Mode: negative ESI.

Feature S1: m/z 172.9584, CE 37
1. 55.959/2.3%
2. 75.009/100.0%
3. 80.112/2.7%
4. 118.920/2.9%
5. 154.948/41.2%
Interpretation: Losses from the precursor: H2O to 154.948. The spectrum may be mixed. It comes off at 2689 s.

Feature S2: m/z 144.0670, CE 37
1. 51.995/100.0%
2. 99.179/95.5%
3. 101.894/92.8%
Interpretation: Ion formula C6H10NO3-; adduct and structure open. This scan alone may not settle the call. Some main peaks are unassigned, so the spectrum may be mixed. It comes off at 2662 s.

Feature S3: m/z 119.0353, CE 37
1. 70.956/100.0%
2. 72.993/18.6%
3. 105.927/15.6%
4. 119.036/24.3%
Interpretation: Ion formula C4H7O4-; adduct and structure open. Some main peaks are unassigned, so the spectrum may be mixed. It comes off at 2693 s.

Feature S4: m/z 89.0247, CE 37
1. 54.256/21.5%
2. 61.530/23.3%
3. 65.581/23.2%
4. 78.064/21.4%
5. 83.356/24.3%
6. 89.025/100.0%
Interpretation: Ion formula C3H5O3-; adduct and structure open. This scan alone may not settle the call. Some main peaks are unassigned, so the spectrum may be mixed. It comes off at 2684 s.

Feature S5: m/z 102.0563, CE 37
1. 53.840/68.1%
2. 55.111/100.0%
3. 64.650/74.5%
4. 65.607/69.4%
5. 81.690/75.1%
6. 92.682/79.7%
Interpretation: Ion formula C4H8NO2-; adduct and structure open. May be an in-source fragment. Some main peaks are unassigned, so the spectrum may be mixed. It comes off at 2659 s.

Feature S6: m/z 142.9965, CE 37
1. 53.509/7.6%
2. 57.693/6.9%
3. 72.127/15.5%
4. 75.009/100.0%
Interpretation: Best ion formula, uncertain: C3H4NaO5-. This ion alone may not settle the call. It comes off at 2655 s.
Fragment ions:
m/z 75.009 C2H3O3- (loss of CHNaO2)

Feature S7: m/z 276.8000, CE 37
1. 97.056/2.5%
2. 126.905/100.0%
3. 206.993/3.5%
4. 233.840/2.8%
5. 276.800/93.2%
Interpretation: Reads as inorganic or metal-containing ion. It comes off at 2658 s.

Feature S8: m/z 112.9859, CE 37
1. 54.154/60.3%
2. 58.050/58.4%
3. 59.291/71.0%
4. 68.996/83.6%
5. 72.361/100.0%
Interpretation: Ion formula C2F3O2-; adduct and structure open. This scan alone may not settle the call. Some main peaks are unassigned, so the spectrum may be mixed. It comes off at 2648 s.

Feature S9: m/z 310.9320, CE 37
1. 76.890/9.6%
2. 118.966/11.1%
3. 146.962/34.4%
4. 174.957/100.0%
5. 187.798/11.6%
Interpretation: Reads as inorganic or metal-containing ion. It comes off at 2663 s.

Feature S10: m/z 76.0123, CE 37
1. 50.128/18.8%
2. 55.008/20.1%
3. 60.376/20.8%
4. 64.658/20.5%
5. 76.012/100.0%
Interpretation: Ion formula C2H3O3-; adduct and structure open. What was isolated is the M+1 isotope of that ion. It comes off at 2649 s.

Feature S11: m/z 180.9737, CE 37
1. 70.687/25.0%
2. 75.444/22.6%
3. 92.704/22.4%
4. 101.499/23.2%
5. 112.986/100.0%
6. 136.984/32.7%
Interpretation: Ion C3HF3NaO4-, likely [M-H+HCOONa]- of C2HF3O2; structure open. This ion alone may not settle the call. It comes off at 2661 s.
Fragment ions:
m/z 112.986 C2F3O2- (loss of CHNaO2)
m/z 136.984 C2HF3NaO2- (loss of CO2)

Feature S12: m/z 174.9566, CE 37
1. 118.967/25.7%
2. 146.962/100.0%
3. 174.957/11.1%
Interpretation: Reads as inorganic or metal-containing ion. It comes off at 2661 s.

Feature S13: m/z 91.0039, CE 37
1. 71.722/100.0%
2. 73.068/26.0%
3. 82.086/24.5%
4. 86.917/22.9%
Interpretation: Best ion formula, uncertain: C2H3O4-. Some main peaks are unassigned, so the spectrum may be mixed. It comes off at 2669 s.

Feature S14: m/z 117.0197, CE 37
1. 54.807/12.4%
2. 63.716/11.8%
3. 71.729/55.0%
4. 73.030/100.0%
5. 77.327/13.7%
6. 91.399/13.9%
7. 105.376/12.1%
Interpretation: Ion formula C4H5O4-; adduct and structure open. This scan alone may not settle the call. Some main peaks are unassigned, so the spectrum may be mixed. It comes off at 2660 s.

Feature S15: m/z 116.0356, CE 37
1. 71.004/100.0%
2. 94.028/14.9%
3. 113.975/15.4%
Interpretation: Ion C4H6NO3-, likely [M-H]- of C4H7NO3; structure open. Some main peaks are unassigned, so the spectrum may be mixed. It comes off at 2670 s.

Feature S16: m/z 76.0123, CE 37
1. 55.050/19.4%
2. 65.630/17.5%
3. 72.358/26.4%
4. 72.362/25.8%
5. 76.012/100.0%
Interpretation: Ion formula C2H3O3-; adduct and structure open. What was isolated is the M+1 isotope of that ion. It comes off at 2673 s.

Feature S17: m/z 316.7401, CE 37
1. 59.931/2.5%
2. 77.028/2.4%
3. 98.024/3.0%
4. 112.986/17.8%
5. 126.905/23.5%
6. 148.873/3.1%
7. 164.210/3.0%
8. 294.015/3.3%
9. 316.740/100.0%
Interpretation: Reads as inorganic or metal-containing ion. It comes off at 2679 s.

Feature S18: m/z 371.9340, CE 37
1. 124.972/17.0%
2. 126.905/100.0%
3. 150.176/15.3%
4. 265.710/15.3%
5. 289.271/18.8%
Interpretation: Reads as inorganic or metal-containing ion. It comes off at 2670 s.

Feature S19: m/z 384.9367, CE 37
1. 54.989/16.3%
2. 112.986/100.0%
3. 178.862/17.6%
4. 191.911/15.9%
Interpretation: Reads as inorganic or metal-containing ion. It comes off at 2693 s.

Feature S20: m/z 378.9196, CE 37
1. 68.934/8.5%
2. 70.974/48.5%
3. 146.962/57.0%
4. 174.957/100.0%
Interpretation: Reads as inorganic or metal-containing ion. It comes off at 2674 s.

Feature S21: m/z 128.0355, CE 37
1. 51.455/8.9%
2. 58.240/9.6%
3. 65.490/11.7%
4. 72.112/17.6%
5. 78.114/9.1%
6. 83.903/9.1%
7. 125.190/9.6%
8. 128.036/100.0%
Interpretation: Ion formula C5H6NO3-; adduct and structure open. This scan alone may not settle the call. It comes off at 2637 s.

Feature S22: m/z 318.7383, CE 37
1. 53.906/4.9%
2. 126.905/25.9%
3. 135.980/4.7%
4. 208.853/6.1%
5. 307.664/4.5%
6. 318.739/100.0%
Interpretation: Reads as inorganic or metal-containing ion. It comes off at 2671 s.

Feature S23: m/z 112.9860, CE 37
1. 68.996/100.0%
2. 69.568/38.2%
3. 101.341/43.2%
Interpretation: Ion C2F3O2-, likely [M-H]- of C2HF3O2; structure open. This scan alone may not settle the call. It comes off at 2673 s.
Fragment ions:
m/z 68.996 CF3- (loss of CO2)
Structure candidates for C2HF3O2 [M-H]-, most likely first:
Trifluoroacetic acid, O=C(O)C(F)(F)F: 37%
2,2-difluoro-2-hydroxyacetyl fluoride, O=C(F)C(O)(F)F: 19%
fluoro 2,2-difluoroacetate, O=C(OF)C(F)F: 5%
not listed: 39%

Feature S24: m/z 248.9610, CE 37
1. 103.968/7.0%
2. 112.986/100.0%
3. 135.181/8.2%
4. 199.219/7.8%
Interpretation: Reads as inorganic or metal-containing ion. It comes off at 2635 s.

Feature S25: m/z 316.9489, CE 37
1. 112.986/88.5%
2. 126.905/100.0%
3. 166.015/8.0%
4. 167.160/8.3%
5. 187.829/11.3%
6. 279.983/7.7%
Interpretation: Reads as inorganic or metal-containing ion. The spectrum may be mixed. It comes off at 2665 s.

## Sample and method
Sample origin: Mus musculus
Instrument: Thermo Q Exactive Plus Orbitrap
Study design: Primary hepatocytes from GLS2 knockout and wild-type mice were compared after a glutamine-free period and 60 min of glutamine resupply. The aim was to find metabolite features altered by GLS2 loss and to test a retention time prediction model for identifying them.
Preparation in this study: Hepatocytes extracted on dry ice with 80:20 methanol:water, dried, reconstituted in acetonitrile:methanol:water; mixed mode HILICpak VT50 2D column, Q Exactive Plus, negative ESI, full MS 65-975 m/z.
Run details: material: primary hepatocytes; time: 60 min after glutamine; treatment: 5 mM glutamine resupply after glutamine-free medium; genotype: wild type
Study: GLS2KO vs WT mouse hepatocytes
